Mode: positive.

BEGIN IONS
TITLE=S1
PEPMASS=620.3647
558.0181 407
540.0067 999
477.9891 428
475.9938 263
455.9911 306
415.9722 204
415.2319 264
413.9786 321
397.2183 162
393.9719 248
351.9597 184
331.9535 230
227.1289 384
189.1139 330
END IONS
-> Composition C30H54NO12+; not identified further. This scan alone may not settle the call. Much of the strong signal is not assigned to this ion. RT 5.3 min.

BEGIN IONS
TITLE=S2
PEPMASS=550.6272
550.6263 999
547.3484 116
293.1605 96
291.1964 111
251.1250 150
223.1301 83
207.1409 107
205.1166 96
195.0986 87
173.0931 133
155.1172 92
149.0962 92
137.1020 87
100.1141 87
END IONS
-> Ion formula probably C38H80N+. RT 5.6 min.

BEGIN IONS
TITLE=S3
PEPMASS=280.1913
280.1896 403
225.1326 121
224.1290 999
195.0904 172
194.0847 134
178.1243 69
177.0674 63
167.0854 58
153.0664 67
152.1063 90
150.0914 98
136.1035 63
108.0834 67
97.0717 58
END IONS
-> C16H26NO3+; most likely C16H25NO3 as [M+H]+. No structure assigned. This scan alone may not settle the call. (p = 0.78). RT 5.8 min.
Fragment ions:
m/z 150.0914 C9H12NO+
m/z 152.1063 C9H14NO+
m/z 167.0854 C13H11+
m/z 224.1290 C12H18NO3+ loss of C4H8
m/z 280.1896 C16H26NO3+ precursor

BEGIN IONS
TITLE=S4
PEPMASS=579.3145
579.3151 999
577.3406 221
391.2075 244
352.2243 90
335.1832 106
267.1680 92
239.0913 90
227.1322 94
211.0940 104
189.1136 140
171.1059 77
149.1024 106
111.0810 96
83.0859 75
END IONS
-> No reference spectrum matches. Formula: undetermined. By mass alone: 111.0810 C7H11O+, 83.0859 C6H11+. RT 6.2 min.

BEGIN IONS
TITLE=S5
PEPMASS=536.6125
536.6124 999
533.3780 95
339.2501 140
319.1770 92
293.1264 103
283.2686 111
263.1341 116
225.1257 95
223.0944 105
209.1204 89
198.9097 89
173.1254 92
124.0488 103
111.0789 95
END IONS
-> Ion formula probably C37H78N+. RT 7.3 min.

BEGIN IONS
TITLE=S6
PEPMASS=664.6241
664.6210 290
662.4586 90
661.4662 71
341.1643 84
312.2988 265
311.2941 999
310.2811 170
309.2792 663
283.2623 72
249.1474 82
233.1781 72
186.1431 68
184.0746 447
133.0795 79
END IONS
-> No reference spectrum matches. Tentative formulas, best first: C42H82NO4+ (52% of fragment height). Under C42H82NO4+: main product ions: 311.2941 C20H39O2+, 309.2792 C20H37O2+, 283.2623 C18H35O2+, 249.1474 C15H21O3+. RT 7.6 min.

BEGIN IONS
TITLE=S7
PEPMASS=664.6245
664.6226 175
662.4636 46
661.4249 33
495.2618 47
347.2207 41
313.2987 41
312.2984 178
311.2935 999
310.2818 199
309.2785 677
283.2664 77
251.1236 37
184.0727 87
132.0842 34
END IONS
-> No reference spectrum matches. Tentative formulas, best first: C42H82NO4+ (46% of fragment height). Under C42H82NO4+: fragments: 311.2935 C20H39O2+, 309.2785 C20H37O2+. RT 7.9 min.

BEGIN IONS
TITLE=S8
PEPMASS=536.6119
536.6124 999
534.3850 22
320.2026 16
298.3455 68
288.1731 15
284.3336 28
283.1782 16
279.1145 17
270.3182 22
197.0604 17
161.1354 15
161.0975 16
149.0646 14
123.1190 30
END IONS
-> Ion formula probably C37H78N+. RT 7.9 min.

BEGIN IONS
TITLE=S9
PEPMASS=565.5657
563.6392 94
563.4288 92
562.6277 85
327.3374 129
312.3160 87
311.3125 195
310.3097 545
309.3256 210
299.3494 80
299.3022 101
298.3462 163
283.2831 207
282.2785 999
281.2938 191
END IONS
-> Ion formula probably C36H73N2O2+. (p = 0.78). RT 8.0 min.
Fragment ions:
m/z 281.2938 C18H37N2+
m/z 282.2785 C18H36NO+
m/z 298.3462 C20H44N+
m/z 309.3256 C20H41N2+
m/z 310.3097 C20H40NO+
m/z 327.3374 C20H43N2O+
Possible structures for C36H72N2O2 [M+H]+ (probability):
21% N-[2-(hexadecanoylamino)ethyl]octadecanamide, CCCCCCCCCCCCCCCCCC(=O)NCCNC(=O)CCCCCCCCCCCCCCC
9% N-[4-(hexadecanoylamino)butyl]hexadecanamide, CCCCCCCCCCCCCCCC(=O)NCCCCNC(=O)CCCCCCCCCCCCCCC
70% something else

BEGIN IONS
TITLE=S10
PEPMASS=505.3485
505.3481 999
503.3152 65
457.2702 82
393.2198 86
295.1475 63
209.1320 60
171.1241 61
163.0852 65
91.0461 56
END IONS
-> Ion formula probably C28H50NaO6+. This scan alone may not settle the call. RT 8.0 min.

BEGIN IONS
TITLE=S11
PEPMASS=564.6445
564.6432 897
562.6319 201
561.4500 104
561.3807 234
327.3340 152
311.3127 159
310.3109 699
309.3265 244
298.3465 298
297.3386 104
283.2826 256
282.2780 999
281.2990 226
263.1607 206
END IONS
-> Ion formula probably C39H82N+. Much of the strong signal is not assigned to this ion. RT 8.0 min.

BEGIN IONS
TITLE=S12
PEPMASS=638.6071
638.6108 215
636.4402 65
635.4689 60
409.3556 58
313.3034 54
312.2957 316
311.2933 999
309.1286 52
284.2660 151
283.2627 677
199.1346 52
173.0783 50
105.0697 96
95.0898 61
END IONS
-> Ion formula probably C40H80NO4+. (p = 0.85). RT 8.1 min.
Fragment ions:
m/z 105.0697 C8H9+
m/z 283.2627 C18H35O2+
m/z 311.2933 C20H39O2+

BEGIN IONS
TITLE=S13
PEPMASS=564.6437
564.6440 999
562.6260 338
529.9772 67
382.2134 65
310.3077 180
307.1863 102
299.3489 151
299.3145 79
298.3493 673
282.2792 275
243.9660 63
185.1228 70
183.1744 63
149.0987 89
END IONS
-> Ion formula probably C39H82N+. RT 8.3 min.

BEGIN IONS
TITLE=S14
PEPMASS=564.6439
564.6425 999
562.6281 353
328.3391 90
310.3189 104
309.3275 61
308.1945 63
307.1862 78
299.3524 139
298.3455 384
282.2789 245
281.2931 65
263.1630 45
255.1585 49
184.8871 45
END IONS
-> Ion formula probably C39H82N+. RT 8.3 min.

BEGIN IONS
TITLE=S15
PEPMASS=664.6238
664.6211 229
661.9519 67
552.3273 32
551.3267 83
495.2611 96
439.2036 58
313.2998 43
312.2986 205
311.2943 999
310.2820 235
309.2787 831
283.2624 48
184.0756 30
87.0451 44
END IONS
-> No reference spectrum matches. Tentative formulas, best first: C42H82NO4+ (42% of fragment height). Under C42H82NO4+: fragment formulas: 311.2943 C20H39O2+, 309.2787 C20H37O2+, 283.2624 C18H35O2+, 87.0451 C4H7O2+. RT 8.4 min.

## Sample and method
Mass spectrometer: maXis
Method: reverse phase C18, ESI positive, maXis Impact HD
Run type: blank
Title: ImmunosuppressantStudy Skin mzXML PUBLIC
